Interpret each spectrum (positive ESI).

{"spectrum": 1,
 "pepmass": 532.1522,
 "peak_list": [[120.0446, 4], [162.0553, 4, "C9H8NO2+"], [190.0325, 15, "C10H8NOS+"], [230.0279, 5, "C12H8NO2S+"], [248.0743, 4, "C13H14NO2S+"], [307.0541, 35], [308.0574, 8], [309.0685, 4], [319.0909, 7, "C19H15N2OS+"], [321.0695, 16], [322.0728, 4], [323.1032, 100, "C18H15N2O4+"], [324.1060, 20], [325.0655, 9], [334.1318, 6], [335.0847, 4, "C19H15N2O2S+"], [335.1385, 9, "C20H19N2O3+"], [339.0798, 9], [345.0701, 4], [353.0968, 4], [361.1201, 5, "C21H17N2O4+"], [363.0810, 10, "C20H15N2O3S+"]]}
ID: Likely formula C28H25N3O6S ([M+H]+, ion C28H26N3O6S+). Class: Benzene and substituted derivatives. Confidence 0.78. Retention 22.6 min.

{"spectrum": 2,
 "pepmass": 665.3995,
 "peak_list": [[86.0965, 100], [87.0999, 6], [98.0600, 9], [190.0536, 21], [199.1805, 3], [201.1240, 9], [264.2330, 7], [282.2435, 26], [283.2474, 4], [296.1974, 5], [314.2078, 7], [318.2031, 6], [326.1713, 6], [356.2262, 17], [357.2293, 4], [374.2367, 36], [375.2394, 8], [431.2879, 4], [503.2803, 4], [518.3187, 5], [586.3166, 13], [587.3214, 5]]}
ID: Low-mass fragments fit 98.0600 C5H8NO+, 86.0965 C5H12N+. No formula scored well. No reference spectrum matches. Retention 22.6 min.

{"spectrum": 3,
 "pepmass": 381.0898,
 "peak_list": [[120.0447, 20, "C7H6NO+"], [152.0165, 58, "C7H6NOS+"], [182.0599, 13, "C12H8NO+"], [183.0676, 9], [210.0551, 14, "C13H8NO2+"], [211.0632, 23, "C13H9NO2+•"], [213.0659, 7], [216.0484, 29, "C12H10NOS+"], [218.0279, 7, "C11H8NO2S+"], [244.0432, 100, "C13H10NO2S+"], [245.0461, 14], [262.0544, 13, "C13H12NO3S+"], [301.0977, 48, "C19H13N2O2+ loss of CH4O2S"], [302.1010, 13], [321.0699, 8, "C18H13N2O2S+ loss of C2H4O2"], [335.0851, 20, "C19H15N2O2S+ loss of CH2O2"], [353.0963, 25, "C19H17N2O3S+ loss of CO"], [354.0989, 7], [363.0805, 51, "C20H15N2O3S+ loss of H2O"], [364.0839, 14], [379.0505, 6], [381.0917, 21, "C20H17N2O4S+ (precursor)"]]}
ID: Likely formula C20H16N2O4S ([M+H]+, ion C20H17N2O4S+). Confidence 0.85. Retention 22.6 min.

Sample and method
Species: Pseudomonas protegens
Mass spectrometer: maXis
Preparation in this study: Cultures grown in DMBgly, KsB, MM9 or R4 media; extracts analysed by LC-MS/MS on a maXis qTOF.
Medium: DMBgly
Strain: Pf5
Project: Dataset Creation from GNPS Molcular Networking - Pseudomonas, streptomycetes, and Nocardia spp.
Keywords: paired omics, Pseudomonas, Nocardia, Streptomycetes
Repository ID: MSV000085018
